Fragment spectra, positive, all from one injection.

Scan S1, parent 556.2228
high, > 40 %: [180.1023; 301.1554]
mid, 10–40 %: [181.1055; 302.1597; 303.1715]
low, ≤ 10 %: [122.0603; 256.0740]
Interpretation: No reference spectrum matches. Formula candidates: C26H38NO10S+ (score 0.20, explains 100%). Retention 3.6 min.

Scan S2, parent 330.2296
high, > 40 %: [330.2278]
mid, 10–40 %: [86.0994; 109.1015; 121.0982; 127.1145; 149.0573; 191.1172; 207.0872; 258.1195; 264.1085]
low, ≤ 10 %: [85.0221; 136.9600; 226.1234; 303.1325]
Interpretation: Best ion formula, uncertain: C17H32NO5+. This scan alone may not settle the call. Retention 3.4 min.

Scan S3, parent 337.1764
high, > 40 %: [164.0728 [C9H10NO2+]; 182.0817 [C9H12NO3+]]
mid, 10–40 %: [81.0716 [C6H9+]; 131.1621; 136.0746 [C8H10NO+]; 171.0997; 183.0885; 227.0628; 257.0247; 270.2385; 279.8808; 285.9788]
low, ≤ 10 %: [182.0521; 212.0909 [C10H14NO4+]]
Interpretation: Likely formula C17H24N2O5 ([M+H]+, ion C17H25N2O5+). This scan alone may not settle the call. Retention 2.9 min.

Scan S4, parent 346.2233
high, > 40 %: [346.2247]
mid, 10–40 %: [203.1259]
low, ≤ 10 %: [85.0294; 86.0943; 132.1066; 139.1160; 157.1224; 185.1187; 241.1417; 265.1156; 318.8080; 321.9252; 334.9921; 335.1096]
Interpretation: Composition C17H32NO6+; not identified further. This scan alone may not settle the call. Retention 2.9 min.

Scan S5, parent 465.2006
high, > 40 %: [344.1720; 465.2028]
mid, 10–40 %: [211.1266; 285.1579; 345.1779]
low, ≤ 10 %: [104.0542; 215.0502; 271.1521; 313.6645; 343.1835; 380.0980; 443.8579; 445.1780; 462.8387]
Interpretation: Likely formula C24H30N2O6 ([M+Na]+, ion C24H30N2NaO6+). Another ion of the same compound would help confirm this. Retention 3.3 min.

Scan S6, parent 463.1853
high, > 40 %: [463.1813 [C24H28N2NaO6+ (precursor)]]
mid, 10–40 %: [285.1587; 344.1743]
low, ≤ 10 %: [144.9407; 156.0210; 197.1093 [C13H13N2+]; 201.1346; 238.0388; 269.1321; 278.9940; 286.1632; 319.0768; 343.1806; 430.3161]
Interpretation: Tentatively Diferuloyl putrescine, COc1cc(C=CC(=O)NCCCCNC(=O)C=Cc2ccc(O)c(OC)c2)ccc1O (C24H28N2O6, [M+Na]+). This scan alone may not settle the call. Retention 3.4 min.
Ranked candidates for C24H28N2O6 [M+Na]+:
Diferuloyl putrescine, COc1cc(C=CC(=O)NCCCCNC(=O)C=Cc2ccc(O)c(OC)c2)ccc1O 61%
COc1ccc(C=CC(=O)NCCCCNC(=O)C=Cc2ccc(OC)c(O)c2)cc1O 5%
none of these 34%

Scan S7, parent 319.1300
high, > 40 %: [148.0754 [C9H10NO+]; 166.0875 [C9H12NO2+]; 194.0804 [C10H12NO3+]; 301.1539]
mid, 10–40 %: [166.0509 [C8H8NO3+]; 167.0864 [C13H11+]; 188.0701 [C11H10NO2+]; 256.0983 [C15H14NO3+]; 273.1667; 274.1713; 291.1409; 291.1732; 302.1015 [C16H16NO5+]; 319.1294 [C16H19N2O5+ (precursor)]]
Interpretation: Best ion formula, uncertain: C16H19N2O5+. This scan alone may not settle the call. Retention 3.3 min.

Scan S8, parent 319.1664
high, > 40 %: [148.0766 [C9H10NO+]; 166.0878 [C9H12NO2+]; 194.0816 [C10H12NO3+]; 301.1542 [C17H21N2O3+]]
mid, 10–40 %: [134.0564; 149.0574 [C4H9N2O4+]; 149.0817; 195.0936; 255.1266; 273.1595 [C16H21N2O2+]; 291.1732 [C16H23N2O3+]; 292.1696; 302.1671; 319.1638 [C17H23N2O4+ (precursor)]]
Interpretation: Likely formula C17H22N2O4 ([M+H]+, ion C17H23N2O4+). Retention 3.3 min.

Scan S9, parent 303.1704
high, > 40 %: [180.1017 [C10H14NO2+]]
mid, 10–40 %: [109.0997; 121.0870 [C5H13O3+]; 124.0761 [C7H10NO+]; 151.1112 [C10H15O+]; 181.1049]
low, ≤ 10 %: [147.0956; 159.1252; 181.0622 [C8H9N2O3+]; 192.1020 [C11H14NO2+]; 245.1538 [C16H21O2+]; 257.1003; 271.0906; 300.8761]
Interpretation: Likely formula C17H22N2O3 ([M+H]+, ion C17H23N2O3+). This scan alone may not settle the call. Retention 3.7 min.

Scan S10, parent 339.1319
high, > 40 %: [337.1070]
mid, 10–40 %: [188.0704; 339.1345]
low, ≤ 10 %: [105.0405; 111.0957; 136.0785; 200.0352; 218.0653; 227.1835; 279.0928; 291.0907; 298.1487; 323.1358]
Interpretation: Composition C17H20N2NaO4+; not identified further. Another ion of the same compound would help confirm this. Much of the strong signal is not assigned to this ion. Retention 3.3 min.

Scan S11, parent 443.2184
high, > 40 %: [177.0549 [C10H9O3+]; 443.2164 [C24H31N2O6+ (precursor)]]
mid, 10–40 %: [145.0286 [C9H5O2+]; 267.1680]
low, ≤ 10 %: [149.0609 [C9H9O2+]; 204.8507; 218.1236; 232.9199; 250.1459 [C14H20NO3+]; 271.1352 [C17H19O3+]; 272.9348; 334.1044; 357.7431; 376.7195]
Interpretation: Best ion formula, uncertain: C24H31N2O6+. Retention 3.3 min.

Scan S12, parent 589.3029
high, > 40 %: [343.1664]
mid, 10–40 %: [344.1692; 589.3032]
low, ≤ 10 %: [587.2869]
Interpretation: Tentatively C=CC1=C(C)C(CC2=NC(=Cc3[nH]c(CC4NC(=O)C(C)=C4CC)c(C)c3CCC(=O)O)C(CCC(=O)O)=C2C)NC1=O (C33H40N4O6, [M+H]+). Likely class: Tetrapyrroles and derivatives. Retention 3.7 min.
Ranked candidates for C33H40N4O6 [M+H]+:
C=CC1=C(C)C(CC2=NC(=Cc3[nH]c(CC4NC(=O)C(C)=C4CC)c(C)c3CCC(=O)O)C(CCC(=O)O)=C2C)NC1=O 59%
none of these 41%

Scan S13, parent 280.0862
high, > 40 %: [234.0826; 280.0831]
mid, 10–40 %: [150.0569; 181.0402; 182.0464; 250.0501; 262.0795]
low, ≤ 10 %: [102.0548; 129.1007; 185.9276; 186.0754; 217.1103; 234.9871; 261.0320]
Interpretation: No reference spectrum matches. Formula candidates: C10H18NO6S+ (score 0.23, explains 55%). Mass differences fit CH2O2 to 234.0826. Small ions: 102.0548 C4H8NO2+. Retention 2.9 min.

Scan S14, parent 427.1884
high, > 40 %: [177.0552 [C10H9O3+]]
mid, 10–40 %: [145.0242 [C4H5N2O4+]; 163.0400 [C9H7O3+]; 195.1010 [C11H15O3+]; 251.1392 [C13H19N2O3+]; 265.1606 [C19H21O+]; 267.1638; 300.1349; 303.1875 [C21H23N2+]; 305.1248; 329.0690; 371.9307; 425.1382]
low, ≤ 10 %: [155.0997]
Interpretation: Likely formula C23H26N2O6 ([M+H]+, ion C23H27N2O6+). Retention 3.2 min.
Ranked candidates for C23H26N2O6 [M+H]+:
COc1cc(C=CC(=O)NCCCNC(=O)C=Cc2ccc(O)c(OC)c2)ccc1O 16%
COc1ccc(C=CC(=O)NCCCNC(=O)C=Cc2ccc(OC)c(O)c2)cc1O 8%
COc1cc(C=CC(=O)NCCCCNC(=O)C=Cc2ccc(O)c(O)c2)ccc1O (in silico) 5%
none of these 71%

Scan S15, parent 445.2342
high, > 40 %: [137.0599 [C8H9O2+]; 250.1433 [C14H20NO3+]; 445.2342 [C24H33N2O6+ (precursor)]]
mid, 10–40 %: [251.1483; 267.1713 [C14H23N2O3+]]
low, ≤ 10 %: [138.0624; 169.1320; 179.0691 [C10H11O3+]; 183.1295; 225.0993; 249.1649 [C19H21+]; 298.9243; 403.0074; 443.3344]
Interpretation: Tentatively JBIR-94, COc1cc(CCC(=O)NCCCCNC(=O)CCc2ccc(O)c(OC)c2)ccc1O (C24H32N2O6, [M+H]+). Retention 3.1 min.
Ranked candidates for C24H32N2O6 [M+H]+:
JBIR-94, COc1cc(CCC(=O)NCCCCNC(=O)CCc2ccc(O)c(OC)c2)ccc1O 57%
COc1ccc(CCC(=O)NCCCCNC(=O)CCc2ccc(OC)c(O)c2)cc1O (in silico) 3%
none of these 40%

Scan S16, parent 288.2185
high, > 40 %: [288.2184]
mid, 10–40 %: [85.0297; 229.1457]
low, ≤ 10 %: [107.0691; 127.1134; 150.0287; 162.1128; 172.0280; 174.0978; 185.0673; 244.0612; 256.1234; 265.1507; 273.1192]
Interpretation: Best ion formula, uncertain: C15H30NO4+. Retention 3.6 min.

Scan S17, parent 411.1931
high, > 40 %: [177.0551 [C10H9O3+]]
mid, 10–40 %: [105.0338 [C7H5O+]; 119.0474; 147.0419 [C4H7N2O4+]; 149.0620 [C9H9O2+]; 229.0873 [C14H13O3+]; 232.0887; 235.1411; 265.1562 [C14H21N2O3+]; 306.1250; 313.2198; 319.0444; 350.0792; 411.1872]
Interpretation: Likely formula C23H26N2O5 ([M+H]+, ion C23H27N2O5+). Retention 3.4 min.
Ranked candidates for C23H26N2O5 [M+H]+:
COc1cc(C=CC(=O)NCCCCNC(=O)C=Cc2ccc(O)cc2)ccc1O 39%
Coumaroyl feruloylputrescine, COc1cc(C=CC(=O)N(CCCCN)C(=O)C=Cc2ccc(O)cc2)ccc1O 6%
COc1ccc(C=CC(=O)NCCCCNC(=O)C=Cc2cccc(O)c2)cc1O 3%
none of these 52%

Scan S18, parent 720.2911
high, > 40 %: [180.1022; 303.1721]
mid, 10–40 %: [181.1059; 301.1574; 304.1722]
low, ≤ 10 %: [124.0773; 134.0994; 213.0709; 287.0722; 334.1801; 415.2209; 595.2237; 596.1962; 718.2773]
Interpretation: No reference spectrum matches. Formula candidates: C35H46NO15+ (score 0.12, explains 87%). Retention 3.2 min.

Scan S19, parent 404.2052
high, > 40 %: [404.2083 [C20H31NNaO6+ (precursor)]]
mid, 10–40 %: [344.1845 [C18H27NNaO4+]; 345.1902]
low, ≤ 10 %: [115.0364 [C3H8NaO3+]; 140.0180 [C2H6NO6+]; 240.1275; 254.0687 [C11H12NO6+]; 273.1608; 278.0662 [C11H13NNaO6+]; 344.9768; 360.8752; 372.6819; 373.0837; 382.4629]
Interpretation: Best ion formula, uncertain: C20H31NNaO6+. This scan alone may not settle the call. Retention 3.3 min.

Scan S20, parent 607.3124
high, > 40 %: [343.1640; 607.3214 [C33H43N4O7+ (precursor)]]
mid, 10–40 %: [162.8769; 303.1707; 344.0016; 344.1682; 345.1379; 367.2616; 431.1704; 464.2224; 466.2310 [C26H32N3O5+]; 480.2178; 605.2878]
low, ≤ 10 %: [187.1086 [C8H15N2O3+]]
Interpretation: Best ion formula, uncertain: C33H43N4O7+. This scan alone may not settle the call. Retention 3.2 min.

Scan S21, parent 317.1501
high, > 40 %: [148.0767 [C9H10NO+]; 149.0605 [C9H9O2+]; 166.0866 [C9H12NO2+]; 194.0809 [C10H12NO3+]]
mid, 10–40 %: [134.0583; 136.0766 [C8H10NO+]; 150.0616; 174.0939 [C11H12NO+]; 257.1324; 271.1465 [C16H19N2O2+]; 289.1588 [C16H21N2O3+]; 299.1418 [C17H19N2O3+]]
low, ≤ 10 %: [119.0775; 295.7016]
Interpretation: Likely formula C17H20N2O4 ([M+H]+, ion C17H21N2O4+). Retention 3.2 min.

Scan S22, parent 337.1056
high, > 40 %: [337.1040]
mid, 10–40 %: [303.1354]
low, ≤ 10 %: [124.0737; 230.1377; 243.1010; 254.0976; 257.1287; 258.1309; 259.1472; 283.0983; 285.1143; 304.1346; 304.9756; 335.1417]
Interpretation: Best ion formula, uncertain: C18H18NaO5+. Another ion of the same compound would help confirm this. Retention 3.3 min.

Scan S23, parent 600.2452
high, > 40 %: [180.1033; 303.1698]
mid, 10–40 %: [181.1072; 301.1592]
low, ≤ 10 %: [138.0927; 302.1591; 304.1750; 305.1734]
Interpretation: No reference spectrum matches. Formula candidates: C31H38NO11+ (score 0.21, explains 91%). Retention 3.7 min.

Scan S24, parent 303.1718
high, > 40 %: [180.1026 [C10H14NO2+]]
mid, 10–40 %: [124.0750 [C7H10NO+]; 181.1052; 303.1712 [C17H23N2O3+ (precursor)]]
low, ≤ 10 %: [138.0931 [C8H12NO+]]
Interpretation: Best ion formula, uncertain: C17H23N2O3+. Retention 3.3 min.

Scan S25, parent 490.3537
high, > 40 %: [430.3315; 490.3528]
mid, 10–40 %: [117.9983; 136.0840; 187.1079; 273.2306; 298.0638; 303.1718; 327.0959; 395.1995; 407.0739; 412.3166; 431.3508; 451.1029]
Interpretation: Best ion formula, uncertain: C29H48NO5+. This scan alone may not settle the call. Retention 3.2 min.

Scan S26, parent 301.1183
high, > 40 %: [180.1039 [C10H14NO2+]]
mid, 10–40 %: [121.0880; 134.0972 [C9H12N+]; 181.1057; 255.1186; 301.1212 [C16H17N2O4+ (precursor)]]
low, ≤ 10 %: [108.1250; 120.0816 [C8H10N+]; 122.0600 [C7H8NO+]; 132.1016; 179.0959; 184.1016; 201.0436; 258.9551]
Interpretation: Likely formula C16H16N2O4 ([M+H]+, ion C16H17N2O4+). This scan alone may not settle the call. Retention 3.2 min.

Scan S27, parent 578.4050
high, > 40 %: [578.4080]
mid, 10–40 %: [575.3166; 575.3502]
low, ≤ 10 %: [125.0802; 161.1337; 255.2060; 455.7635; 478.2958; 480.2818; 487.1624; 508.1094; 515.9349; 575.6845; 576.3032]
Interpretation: Best ion formula, uncertain: C33H56NO7+. This scan alone may not settle the call. Retention 3.5 min.

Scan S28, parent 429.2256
high, > 40 %: [287.1186 [C19H15N2O+]; 429.2273 [C21H29N6O4+ (precursor)]]
mid, 10–40 %: [160.1368; 187.0885 [C11H11N2O+]; 217.1150; 219.1485; 269.1010 [C9H13N6O4+]; 288.1158 [C18H14N3O+]; 289.1241; 296.2041; 349.2049; 412.1986 [C21H26N5O4+]; 414.2076; 427.1919]
Interpretation: Best ion formula, uncertain: C21H29N6O4+. This scan alone may not settle the call. Retention 3.0 min.

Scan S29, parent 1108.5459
high, > 40 %: [1048.5317 [C50H82NO22+]; 1108.5535 [C52H86NO24+ (precursor)]]
mid, 10–40 %: [161.0992; 182.1203 [C10H16NO2+]; 255.2148; 273.2191; 1030.5184; 1049.5289 [C50H81O23+]; 1090.5442 [C52H84NO23+]; 1091.5660]
low, ≤ 10 %: [274.2156 [C18H28NO+]; 399.1282; 430.3326 [C27H44NO3+]; 1032.5166]
Interpretation: Best ion formula, uncertain: C52H86NO24+. This scan alone may not settle the call. Retention 3.2 min.

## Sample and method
Source: Homo sapiens
Instrument: impact
This injection: material: feces; clinical group: healthy; extract: ethanol-water (9:1); time: day 2; method: C18 reverse phase, ESI positive, Maxis Impact HD
Dataset: Malawi Legume Study
Accession: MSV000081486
